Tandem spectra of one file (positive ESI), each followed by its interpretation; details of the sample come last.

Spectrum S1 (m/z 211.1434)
strong (>30%): 70.064 [C4H8N+] 115.052 89.038 [C7H5+]
medium (5-30%): 63.020 140.045 65.039 [C5H5+] 137.066 53.037 113.037 [C9H5+ loss of C2H14N2O2] 77.038 [C6H5+] 114.042 139.036 116.058 130.068 75.020 68.049 [C4H6N+] 56.048 [C3H6N+] 81.054 94.062 91.055 [C7H7+] 71.069
weak (<5%): 98.013 139.053 66.032 192.064 166.068 92.041 87.021 151.055 142.057 141.050 78.033 98.048 80.049 127.054
Ion C11H19N2O2+, likely [M+H]+ of C11H18N2O2; structure open. A better scan would help confirm this. (p = 0.83). Retention 71 s.

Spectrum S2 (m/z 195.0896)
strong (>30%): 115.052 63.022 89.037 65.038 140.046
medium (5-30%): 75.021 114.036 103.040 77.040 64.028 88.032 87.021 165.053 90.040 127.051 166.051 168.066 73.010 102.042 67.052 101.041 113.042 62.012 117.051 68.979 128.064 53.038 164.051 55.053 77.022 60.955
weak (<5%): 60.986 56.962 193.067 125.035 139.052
Tentative composition C13H11N2+. Another ion of the same compound would help confirm this. Some main peaks are unassigned, so the spectrum may be mixed. Retention 71 s.

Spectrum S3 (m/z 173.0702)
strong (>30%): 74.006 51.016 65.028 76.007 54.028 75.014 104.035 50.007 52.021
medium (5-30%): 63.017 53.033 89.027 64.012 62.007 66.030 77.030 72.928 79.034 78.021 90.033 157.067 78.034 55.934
Composition C10H9N2O+; not identified further. A better scan would help confirm this. Some main peaks are unassigned, so the spectrum may be mixed. Retention 71 s.

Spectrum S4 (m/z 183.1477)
strong (>30%): 89.038 [C7H5+ loss of C3H14N2O] 63.023 [C5H3+] 51.022 [C4H3+] 65.038 [C5H5+] 115.055 113.037
medium (5-30%): 70.063 114.033 77.037 [C6H5+] 127.053 61.004 94.070 55.027 68.049 [C4H6N+] 70.025 52.030 80.046 116.052 90.044 128.054 141.055 64.019 [C4H2N+] 82.066 [C5H8N+] 101.035 104.042 138.051 78.042 102.045 156.064 76.033 75.023 140.053
weak (<5%): 54.034 [C3H4N+] 66.968 139.052 88.033
Ion C10H19N2O+, likely [M+H]+ of C10H18N2O; structure open. A better scan would help confirm this. (p = 0.75). Retention 74 s.

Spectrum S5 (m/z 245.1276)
strong (>30%): 70.065 [C4H8N+]
medium (5-30%): 77.039 [C6H5+] 65.039 [C5H5+] 91.053 [C7H7+] 103.053 [C8H7+]
weak (<5%): 79.054 [C6H7+] 153.067 [C7H9N2O2+ loss of C7H8] 78.044 97.036 101.038 132.039 126.040 51.025 88.030 92.055 98.059 146.085 125.072 57.021
[M+H]+ of C14H16N2O2; a weak lead is cyclo(L-Phe-D-Pro), O=C1NC(Cc2ccccc2)C(=O)N2CCCC12 or something close to it. (p = 0.69). Retention 76 s.
Possible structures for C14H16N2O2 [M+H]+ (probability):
  cyclo(L-Phe-D-Pro), O=C1NC(Cc2ccccc2)C(=O)N2CCCC12, p=0.69
  none of these, p=0.31

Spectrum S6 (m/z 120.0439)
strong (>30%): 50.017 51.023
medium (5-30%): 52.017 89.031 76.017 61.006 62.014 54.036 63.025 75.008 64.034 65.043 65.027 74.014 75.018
Composition C7H6NO+; not identified further. A better scan would help confirm this. Some main peaks are unassigned, so the spectrum may be mixed. Retention 77 s.

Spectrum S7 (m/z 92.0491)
strong (>30%): 50.016 65.027 62.017 52.019 [C3H2N+ loss of C3H4] 61.010
medium (5-30%): 74.017 63.023 [C5H3+ loss of CH3N] 66.030
Ion C6H6N+, likely [M+H]+ of C6H5N; structure open. (p = 0.90). Retention 77 s.

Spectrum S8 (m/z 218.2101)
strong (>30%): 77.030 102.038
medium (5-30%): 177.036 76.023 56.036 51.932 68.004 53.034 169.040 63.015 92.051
Tentative composition C12H28NO2+. Some main peaks are unassigned, so the spectrum may be mixed. Retention 84 s.

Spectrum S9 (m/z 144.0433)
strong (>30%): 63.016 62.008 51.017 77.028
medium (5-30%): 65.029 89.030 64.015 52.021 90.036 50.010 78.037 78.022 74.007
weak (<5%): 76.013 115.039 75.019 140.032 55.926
Composition C9H6NO+; not identified further. A better scan would help confirm this. Some main peaks are unassigned, so the spectrum may be mixed. Retention 85 s.

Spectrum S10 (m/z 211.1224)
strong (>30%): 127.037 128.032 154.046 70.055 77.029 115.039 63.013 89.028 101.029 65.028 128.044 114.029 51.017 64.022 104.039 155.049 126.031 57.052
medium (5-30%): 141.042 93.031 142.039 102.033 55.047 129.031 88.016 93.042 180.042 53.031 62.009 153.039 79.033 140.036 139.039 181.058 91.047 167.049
Composition C14H15N2+; not identified further. A better scan would help confirm this. Some main peaks are unassigned, so the spectrum may be mixed. Retention 87 s.

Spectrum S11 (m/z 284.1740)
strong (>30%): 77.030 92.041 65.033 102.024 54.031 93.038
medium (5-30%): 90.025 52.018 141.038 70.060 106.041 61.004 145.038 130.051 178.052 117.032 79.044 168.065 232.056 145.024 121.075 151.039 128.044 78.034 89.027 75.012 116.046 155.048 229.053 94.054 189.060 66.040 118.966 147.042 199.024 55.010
Small ions: 52.018 C3H2N+. Formula: undetermined. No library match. Retention 87 s.

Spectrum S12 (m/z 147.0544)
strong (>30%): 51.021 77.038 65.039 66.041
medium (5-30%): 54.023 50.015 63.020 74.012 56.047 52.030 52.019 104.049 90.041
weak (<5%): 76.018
Ion C8H7N2O+, likely [M+H]+ of C8H6N2O; structure open. Some main peaks are unassigned, so the spectrum may be mixed. Retention 90 s.

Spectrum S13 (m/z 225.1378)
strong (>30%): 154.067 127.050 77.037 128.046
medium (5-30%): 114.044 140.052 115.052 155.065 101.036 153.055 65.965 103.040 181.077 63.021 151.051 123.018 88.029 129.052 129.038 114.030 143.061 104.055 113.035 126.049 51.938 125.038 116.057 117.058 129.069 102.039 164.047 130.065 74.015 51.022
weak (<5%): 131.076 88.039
Composition C15H17N2+; not identified further. A better scan would help confirm this. Some main peaks are unassigned, so the spectrum may be mixed. Retention 90 s.

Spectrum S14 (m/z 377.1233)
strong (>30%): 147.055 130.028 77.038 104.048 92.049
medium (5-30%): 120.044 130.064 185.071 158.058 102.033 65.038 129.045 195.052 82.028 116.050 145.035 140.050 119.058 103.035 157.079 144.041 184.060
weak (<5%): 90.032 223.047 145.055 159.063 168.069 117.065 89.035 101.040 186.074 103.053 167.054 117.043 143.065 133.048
Small ions: 116.050 C8H6N+, 92.049 C6H6N+. Formula candidates: C18H22N2O5P+ (97% of fragment height); C20H17N4O4+ (94% of fragment height). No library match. Retention 91 s.

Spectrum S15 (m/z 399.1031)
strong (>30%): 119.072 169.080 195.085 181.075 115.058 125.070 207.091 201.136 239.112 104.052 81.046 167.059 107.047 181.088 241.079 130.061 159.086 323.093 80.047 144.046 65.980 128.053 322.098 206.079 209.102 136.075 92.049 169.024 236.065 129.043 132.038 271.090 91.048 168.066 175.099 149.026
Small ions: 92.049 C6H6N+, 81.046 C4H5N2+. Formula: undetermined. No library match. Retention 92 s.

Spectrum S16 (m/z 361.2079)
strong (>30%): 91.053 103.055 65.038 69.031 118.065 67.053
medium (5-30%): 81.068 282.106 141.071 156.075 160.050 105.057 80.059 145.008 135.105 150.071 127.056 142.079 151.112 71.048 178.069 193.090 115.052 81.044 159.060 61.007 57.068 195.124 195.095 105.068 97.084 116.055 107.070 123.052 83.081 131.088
Small ions: 118.065 C8H8N+, 107.070 C4H11O3+, 57.068 C4H9+. Formula: undetermined. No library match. Retention 92 s.

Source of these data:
Organism: Antarctic bacteria
Acquired on: Agilent QTOF
Medium: M1
Dataset: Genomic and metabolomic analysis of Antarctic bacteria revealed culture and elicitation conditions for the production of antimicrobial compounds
Keywords: Metabolome, Antarctic, Bacteria
